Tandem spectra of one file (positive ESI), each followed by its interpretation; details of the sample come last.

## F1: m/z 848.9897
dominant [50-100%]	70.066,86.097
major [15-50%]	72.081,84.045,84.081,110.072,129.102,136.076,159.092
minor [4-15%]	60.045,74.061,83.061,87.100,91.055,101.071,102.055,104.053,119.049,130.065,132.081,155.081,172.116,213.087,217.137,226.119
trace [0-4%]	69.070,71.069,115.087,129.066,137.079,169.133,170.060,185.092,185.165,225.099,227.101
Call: Low-mass fragments fit 110.072 C5H8N3+, 102.055 C4H8NO2+, 101.071 C4H9N2O+, 91.055 C7H7+, 86.097 C5H12N+, 84.081 C5H10N+, 84.045 C4H6NO+, 74.061 C3H8NO+, 72.081 C4H10N+, 70.066 C4H8N+. Possible markers: 110.072 (histidine immonium), 86.097 (leucine or isoleucine immonium), 84.081 (lysine or pipecolate immonium). No confident formula. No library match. tR 631 s.

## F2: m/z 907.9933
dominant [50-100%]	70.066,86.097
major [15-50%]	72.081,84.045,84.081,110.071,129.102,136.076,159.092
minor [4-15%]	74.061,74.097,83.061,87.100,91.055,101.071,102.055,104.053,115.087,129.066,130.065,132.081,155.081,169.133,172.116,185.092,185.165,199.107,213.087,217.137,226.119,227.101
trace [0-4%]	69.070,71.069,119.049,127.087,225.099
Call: Low-mass fragments fit 115.087 C5H11N2O+, 110.071 C5H8N3+, 102.055 C4H8NO2+, 101.071 C4H9N2O+, 91.055 C7H7+, 86.097 C5H12N+, 84.081 C5H10N+, 84.045 C4H6NO+, 83.061 C4H7N2+, 74.097 C4H12N+, 74.061 C3H8NO+, 72.081 C4H10N+, 70.066 C4H8N+. Possible markers: 110.071 (histidine immonium), 86.097 (leucine or isoleucine immonium), 84.081 (lysine or pipecolate immonium). No confident formula. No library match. tR 639 s.

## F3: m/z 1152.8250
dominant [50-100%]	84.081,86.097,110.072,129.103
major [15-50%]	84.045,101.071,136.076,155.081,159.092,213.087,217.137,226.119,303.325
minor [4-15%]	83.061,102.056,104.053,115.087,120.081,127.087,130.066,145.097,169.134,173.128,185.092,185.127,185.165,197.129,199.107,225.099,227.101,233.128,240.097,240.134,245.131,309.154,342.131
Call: Low-mass fragments fit 169.134 C9H17N2O+, 145.097 C6H13N2O2+, 127.087 C6H11N2O+, 120.081 C8H10N+, 115.087 C5H11N2O+, 110.072 C5H8N3+, 102.056 C4H8NO2+, 101.071 C4H9N2O+, 86.097 C5H12N+, 84.081 C5H10N+, 84.045 C4H6NO+, 83.061 C4H7N2+. Possible markers: 110.072 (histidine immonium), 86.097 (leucine or isoleucine immonium), 84.081 (lysine or pipecolate immonium). No confident formula. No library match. tR 624 s.

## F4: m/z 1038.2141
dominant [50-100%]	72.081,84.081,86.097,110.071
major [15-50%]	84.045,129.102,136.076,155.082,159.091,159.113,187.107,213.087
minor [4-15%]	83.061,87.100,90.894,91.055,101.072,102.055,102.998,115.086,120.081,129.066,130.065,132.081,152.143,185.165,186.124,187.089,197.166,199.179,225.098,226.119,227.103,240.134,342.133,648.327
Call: Low-mass fragments fit 159.113 C7H15N2O2+, 152.143 C10H18N+, 129.066 C5H9N2O2+, 120.081 C8H10N+, 115.086 C5H11N2O+, 110.071 C5H8N3+, 102.055 C4H8NO2+, 101.072 C4H9N2O+, 91.055 C7H7+, 86.097 C5H12N+, 84.081 C5H10N+, 84.045 C4H6NO+, 83.061 C4H7N2+, 72.081 C4H10N+. Possible markers: 110.071 (histidine immonium), 86.097 (leucine or isoleucine immonium), 84.081 (lysine or pipecolate immonium). No confident formula. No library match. tR 626 s.

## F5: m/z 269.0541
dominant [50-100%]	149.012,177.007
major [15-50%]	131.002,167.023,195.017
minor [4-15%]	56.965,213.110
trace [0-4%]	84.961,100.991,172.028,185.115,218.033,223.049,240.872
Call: Likely metal adduct ion. tR 618 s.

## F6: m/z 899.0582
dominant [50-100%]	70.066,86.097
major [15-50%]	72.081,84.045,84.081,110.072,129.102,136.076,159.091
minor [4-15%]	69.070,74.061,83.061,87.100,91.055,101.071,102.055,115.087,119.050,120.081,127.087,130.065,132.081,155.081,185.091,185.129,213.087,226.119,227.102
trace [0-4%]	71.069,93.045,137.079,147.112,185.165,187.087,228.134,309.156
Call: Low-mass fragments fit 115.087 C5H11N2O+, 110.072 C5H8N3+, 102.055 C4H8NO2+, 101.071 C4H9N2O+, 91.055 C7H7+, 86.097 C5H12N+, 84.081 C5H10N+, 84.045 C4H6NO+, 83.061 C4H7N2+, 74.061 C3H8NO+, 72.081 C4H10N+, 70.066 C4H8N+. Possible markers: 110.072 (histidine immonium), 86.097 (leucine or isoleucine immonium), 84.081 (lysine or pipecolate immonium). No confident formula. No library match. tR 651 s.

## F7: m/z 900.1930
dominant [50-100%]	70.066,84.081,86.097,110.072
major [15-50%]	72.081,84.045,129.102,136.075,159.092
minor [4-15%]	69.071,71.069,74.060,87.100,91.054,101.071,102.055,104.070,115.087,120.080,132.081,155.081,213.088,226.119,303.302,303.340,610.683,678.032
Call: Low-mass fragments fit 115.087 C5H11N2O+, 110.072 C5H8N3+, 102.055 C4H8NO2+, 101.071 C4H9N2O+, 91.054 C7H7+, 86.097 C5H12N+, 84.081 C5H10N+, 84.045 C4H6NO+, 74.060 C3H8NO+, 72.081 C4H10N+, 70.066 C4H8N+. Possible markers: 110.072 (histidine immonium), 86.097 (leucine or isoleucine immonium), 84.081 (lysine or pipecolate immonium). No confident formula. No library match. tR 648 s.

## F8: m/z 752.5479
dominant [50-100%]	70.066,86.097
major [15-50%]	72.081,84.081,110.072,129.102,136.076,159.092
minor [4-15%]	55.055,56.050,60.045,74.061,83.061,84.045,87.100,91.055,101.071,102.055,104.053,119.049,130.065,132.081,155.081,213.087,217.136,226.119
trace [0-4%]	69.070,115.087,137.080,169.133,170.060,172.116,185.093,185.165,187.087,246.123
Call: Low-mass fragments fit 110.072 C5H8N3+, 102.055 C4H8NO2+, 101.071 C4H9N2O+, 91.055 C7H7+, 86.097 C5H12N+, 84.081 C5H10N+, 84.045 C4H6NO+, 74.061 C3H8NO+, 72.081 C4H10N+, 70.066 C4H8N+, 56.050 C3H6N+, 55.055 C4H7+. Possible markers: 110.072 (histidine immonium), 86.097 (leucine or isoleucine immonium), 84.081 (lysine or pipecolate immonium). No confident formula. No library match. tR 650 s.

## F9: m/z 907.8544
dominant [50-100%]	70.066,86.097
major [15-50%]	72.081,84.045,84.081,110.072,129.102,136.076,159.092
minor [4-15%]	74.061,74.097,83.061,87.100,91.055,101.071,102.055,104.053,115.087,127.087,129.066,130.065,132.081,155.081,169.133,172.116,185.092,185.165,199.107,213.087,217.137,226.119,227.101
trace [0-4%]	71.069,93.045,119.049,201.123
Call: Low-mass fragments fit 115.087 C5H11N2O+, 110.072 C5H8N3+, 102.055 C4H8NO2+, 101.071 C4H9N2O+, 91.055 C7H7+, 86.097 C5H12N+, 84.081 C5H10N+, 84.045 C4H6NO+, 83.061 C4H7N2+, 74.097 C4H12N+, 74.061 C3H8NO+, 72.081 C4H10N+, 70.066 C4H8N+. Possible markers: 110.072 (histidine immonium), 86.097 (leucine or isoleucine immonium), 84.081 (lysine or pipecolate immonium). No confident formula. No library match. tR 633 s.

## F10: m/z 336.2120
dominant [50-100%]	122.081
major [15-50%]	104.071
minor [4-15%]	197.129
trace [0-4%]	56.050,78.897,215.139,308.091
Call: Low-mass fragments fit 122.081 C4H12NO3+, 104.071 C4H10NO2+. No confident formula. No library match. tR 619 s.

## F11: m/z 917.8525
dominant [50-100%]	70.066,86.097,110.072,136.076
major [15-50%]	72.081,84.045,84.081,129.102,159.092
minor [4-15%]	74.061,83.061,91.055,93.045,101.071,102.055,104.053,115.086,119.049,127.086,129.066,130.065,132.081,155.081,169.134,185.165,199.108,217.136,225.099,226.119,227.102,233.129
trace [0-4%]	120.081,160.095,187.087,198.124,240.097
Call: Low-mass fragments fit 169.134 C9H17N2O+, 129.066 C5H9N2O2+, 115.086 C5H11N2O+, 110.072 C5H8N3+, 102.055 C4H8NO2+, 101.071 C4H9N2O+, 93.045 C5H5N2+, 91.055 C7H7+, 86.097 C5H12N+, 84.081 C5H10N+, 84.045 C4H6NO+, 83.061 C4H7N2+, 74.061 C3H8NO+, 72.081 C4H10N+, 70.066 C4H8N+. Possible markers: 110.072 (histidine immonium), 86.097 (leucine or isoleucine immonium), 84.081 (lysine or pipecolate immonium). No confident formula. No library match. tR 639 s.

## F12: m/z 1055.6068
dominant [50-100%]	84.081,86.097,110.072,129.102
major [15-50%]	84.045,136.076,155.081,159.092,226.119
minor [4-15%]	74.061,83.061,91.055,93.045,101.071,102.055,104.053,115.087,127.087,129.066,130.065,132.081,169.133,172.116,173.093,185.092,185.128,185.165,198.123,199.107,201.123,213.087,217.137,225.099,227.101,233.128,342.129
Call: Low-mass fragments fit 173.093 C7H13N2O3+, 129.066 C5H9N2O2+, 127.087 C6H11N2O+, 115.087 C5H11N2O+, 110.072 C5H8N3+, 102.055 C4H8NO2+, 101.071 C4H9N2O+, 93.045 C5H5N2+, 91.055 C7H7+, 86.097 C5H12N+, 84.081 C5H10N+, 84.045 C4H6NO+, 83.061 C4H7N2+, 74.061 C3H8NO+. Possible markers: 110.072 (histidine immonium), 86.097 (leucine or isoleucine immonium), 84.081 (lysine or pipecolate immonium). No confident formula. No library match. tR 624 s.

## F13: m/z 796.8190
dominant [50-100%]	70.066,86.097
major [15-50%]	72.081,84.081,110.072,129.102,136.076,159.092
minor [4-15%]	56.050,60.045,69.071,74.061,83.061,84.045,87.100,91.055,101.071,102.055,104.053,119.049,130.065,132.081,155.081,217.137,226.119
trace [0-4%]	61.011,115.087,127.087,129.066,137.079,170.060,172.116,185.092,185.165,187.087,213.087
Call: Low-mass fragments fit 110.072 C5H8N3+, 101.071 C4H9N2O+, 91.055 C7H7+, 86.097 C5H12N+, 84.081 C5H10N+, 84.045 C4H6NO+, 74.061 C3H8NO+, 72.081 C4H10N+, 70.066 C4H8N+, 56.050 C3H6N+. Possible markers: 110.072 (histidine immonium), 86.097 (leucine or isoleucine immonium), 84.081 (lysine or pipecolate immonium). No confident formula. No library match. tR 643 s.

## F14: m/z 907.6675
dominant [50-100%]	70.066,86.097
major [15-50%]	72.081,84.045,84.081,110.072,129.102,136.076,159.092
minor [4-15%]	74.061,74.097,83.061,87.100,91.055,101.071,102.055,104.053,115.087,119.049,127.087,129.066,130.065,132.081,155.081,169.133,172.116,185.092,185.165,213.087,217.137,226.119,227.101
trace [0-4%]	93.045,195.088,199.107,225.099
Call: Low-mass fragments fit 115.087 C5H11N2O+, 110.072 C5H8N3+, 102.055 C4H8NO2+, 101.071 C4H9N2O+, 91.055 C7H7+, 86.097 C5H12N+, 84.081 C5H10N+, 84.045 C4H6NO+, 83.061 C4H7N2+, 74.097 C4H12N+, 74.061 C3H8NO+, 72.081 C4H10N+, 70.066 C4H8N+. Possible markers: 110.072 (histidine immonium), 86.097 (leucine or isoleucine immonium), 84.081 (lysine or pipecolate immonium). No confident formula. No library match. tR 631 s.

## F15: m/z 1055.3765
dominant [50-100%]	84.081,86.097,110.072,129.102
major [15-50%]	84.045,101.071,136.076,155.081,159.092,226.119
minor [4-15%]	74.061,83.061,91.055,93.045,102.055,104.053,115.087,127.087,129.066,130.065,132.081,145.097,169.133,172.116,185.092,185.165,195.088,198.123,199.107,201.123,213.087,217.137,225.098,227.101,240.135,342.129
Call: Low-mass fragments fit 145.097 C6H13N2O2+, 129.066 C5H9N2O2+, 127.087 C6H11N2O+, 115.087 C5H11N2O+, 110.072 C5H8N3+, 102.055 C4H8NO2+, 101.071 C4H9N2O+, 93.045 C5H5N2+, 91.055 C7H7+, 86.097 C5H12N+, 84.081 C5H10N+, 84.045 C4H6NO+, 83.061 C4H7N2+, 74.061 C3H8NO+. Possible markers: 110.072 (histidine immonium), 86.097 (leucine or isoleucine immonium), 84.081 (lysine or pipecolate immonium). No confident formula. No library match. tR 637 s.

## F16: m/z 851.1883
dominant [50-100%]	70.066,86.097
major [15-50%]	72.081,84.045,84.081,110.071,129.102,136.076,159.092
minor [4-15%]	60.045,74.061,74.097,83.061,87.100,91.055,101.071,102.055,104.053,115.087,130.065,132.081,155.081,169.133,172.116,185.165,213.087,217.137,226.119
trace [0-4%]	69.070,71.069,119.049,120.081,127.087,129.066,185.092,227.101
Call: Low-mass fragments fit 110.071 C5H8N3+, 102.055 C4H8NO2+, 101.071 C4H9N2O+, 91.055 C7H7+, 86.097 C5H12N+, 84.081 C5H10N+, 84.045 C4H6NO+, 83.061 C4H7N2+, 74.097 C4H12N+, 74.061 C3H8NO+, 72.081 C4H10N+, 70.066 C4H8N+. Possible markers: 110.071 (histidine immonium), 86.097 (leucine or isoleucine immonium), 84.081 (lysine or pipecolate immonium). No confident formula. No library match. tR 652 s.

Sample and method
MS platform: Q Exactive HF
Study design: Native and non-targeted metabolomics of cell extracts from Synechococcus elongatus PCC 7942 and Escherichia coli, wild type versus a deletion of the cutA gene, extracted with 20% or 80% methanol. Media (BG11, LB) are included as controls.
Run type: blank
Title: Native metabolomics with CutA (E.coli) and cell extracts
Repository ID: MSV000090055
